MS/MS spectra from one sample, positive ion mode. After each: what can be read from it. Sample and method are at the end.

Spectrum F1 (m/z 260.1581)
57.0699 [4] [C4H9+], 118.0862 [100] [C5H12NO2+ (loss of C6H10N2O2)], 119.0891 [7], 143.0805 [8], 144.1027 [37] [C7H14NO2+ (loss of C4H8N2O2)], 145.1048 [5]
Annotation?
Ion C11H22N3O4+, likely [M+H]+ of C11H21N3O4; structure open. It comes off at 176 s.

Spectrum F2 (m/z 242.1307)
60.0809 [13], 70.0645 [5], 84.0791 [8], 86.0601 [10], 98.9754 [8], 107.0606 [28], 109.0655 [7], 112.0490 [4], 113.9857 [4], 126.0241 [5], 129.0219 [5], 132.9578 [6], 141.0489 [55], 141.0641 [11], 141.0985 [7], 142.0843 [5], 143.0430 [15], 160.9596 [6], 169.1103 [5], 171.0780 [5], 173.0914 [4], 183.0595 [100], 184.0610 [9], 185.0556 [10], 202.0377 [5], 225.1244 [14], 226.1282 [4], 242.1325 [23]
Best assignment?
Losses from the precursor: C3H9N to 183.0595. Small ions: 109.0655 C7H9O+, 107.0606 C6H7N2+, 86.0601 C4H8NO+, 60.0809 C3H10N+. Tentative formulas, best first: C11H20N3OS+ 0.09. It comes off at 181 s.

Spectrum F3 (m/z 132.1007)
51.9397 [5], 52.9385 [10], 55.0536 [27] [C4H7+ (loss of C2H7NO2)], 58.0647 [100] [C3H8N+ (loss of C3H6O2)], 59.0727 [86], 61.0410 [4], 68.0507 [5], 70.0653 [6] [C4H8N+ (loss of C2H6O2)], 72.9373 [16], 75.0634 [4], 77.0118 [8], 84.0814 [7] [C5H10N+ (loss of CH4O2)], 86.0584 [7], 91.0547 [15], 95.0492 [6], 97.9900 [5], 113.9673 [5], 115.0546 [5], 119.0335 [5], 132.1023 [79] [precursor]
What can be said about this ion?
Ion C6H14NO2+, likely [M+H]+ of C6H13NO2; structure open. It comes off at 186 s.

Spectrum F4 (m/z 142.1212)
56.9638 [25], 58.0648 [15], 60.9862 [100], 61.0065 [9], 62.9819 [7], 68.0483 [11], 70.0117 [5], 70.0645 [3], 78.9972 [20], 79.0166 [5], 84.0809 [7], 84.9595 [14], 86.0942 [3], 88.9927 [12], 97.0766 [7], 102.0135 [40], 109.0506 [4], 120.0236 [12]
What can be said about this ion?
Best ion formula, uncertain: C8H16NO+. Much of the strong signal is not assigned to this ion. It comes off at 196 s.

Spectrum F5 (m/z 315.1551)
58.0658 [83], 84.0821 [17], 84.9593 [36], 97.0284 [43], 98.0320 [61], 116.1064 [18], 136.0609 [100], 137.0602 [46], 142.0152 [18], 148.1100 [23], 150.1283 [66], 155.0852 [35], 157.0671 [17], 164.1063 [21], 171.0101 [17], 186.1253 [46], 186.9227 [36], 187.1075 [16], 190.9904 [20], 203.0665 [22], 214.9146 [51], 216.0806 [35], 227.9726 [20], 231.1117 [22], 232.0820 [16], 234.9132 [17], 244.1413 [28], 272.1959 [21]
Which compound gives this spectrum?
Small ions: 150.1283 C10H16N+, 58.0658 C3H8N+. It comes off at 227 s.

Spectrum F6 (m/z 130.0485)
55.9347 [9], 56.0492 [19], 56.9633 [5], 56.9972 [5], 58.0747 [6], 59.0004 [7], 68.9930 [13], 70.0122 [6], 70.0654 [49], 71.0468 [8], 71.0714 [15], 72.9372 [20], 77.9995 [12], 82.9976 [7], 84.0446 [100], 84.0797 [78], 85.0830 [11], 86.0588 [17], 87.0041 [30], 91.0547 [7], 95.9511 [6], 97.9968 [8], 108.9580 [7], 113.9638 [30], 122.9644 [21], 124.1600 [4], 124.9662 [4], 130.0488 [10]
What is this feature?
Ion formula C5H8NO3+; adduct and structure open. Much of the strong signal is not assigned to this ion. It comes off at 237 s.

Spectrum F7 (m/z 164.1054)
77.0389 [3], 84.9369 [4], 84.9596 [69], 93.0700 [4] [C7H9+ (loss of C3H5NO)], 95.0494 [5] [C6H7O+ (loss of C4H7N)], 102.0101 [4], 110.0950 [3], 120.0805 [4] [C8H10N+ (loss of C2H4O)], 121.0882 [26] [C8H11N+•], 124.9548 [3], 131.0710 [4], 139.0567 [3], 146.0968 [92] [C10H12N+ (loss of H2O)], 147.0993 [9], 148.1122 [5], 164.1078 [100] [precursor]
Best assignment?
Ion C10H14NO+, likely [M+H]+ of C10H13NO; structure open. It comes off at 242 s.

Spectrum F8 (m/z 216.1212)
58.0647 [100] [C3H8N+ (loss of C7H10O4)], 59.0676 [4], 83.0835 [4], 98.0617 [3], 100.0759 [28] [C5H10NO+ (loss of C5H8O3)], 111.0801 [8] [C7H11O+ (loss of C3H7NO3)], 116.9764 [7], 139.0765 [20], 150.9761 [3], 156.1037 [4], 174.1117 [5] [C8H16NO3+ (loss of C2H2O)], 216.1251 [19] [precursor]
Best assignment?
Best ion formula, uncertain: C10H18NO4+. The call may need more than this one scan. It comes off at 260 s.
Chance of each structure for C10H17NO4 [M+H]+: 0.17 3-methyl-2-(4-oxopentanoylamino)butanoic acid, CC(=O)CCC(=O)NC(C(=O)O)C(C)C | 0.83 something else

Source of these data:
Source: Streptomyces sp.
Strain: CBMAI 2043
Material: mycelium
Study: Endophytic Streptomyces sp. CBMAI 2043
Tags: Streptomyces, endophytic, Citrus
MassIVE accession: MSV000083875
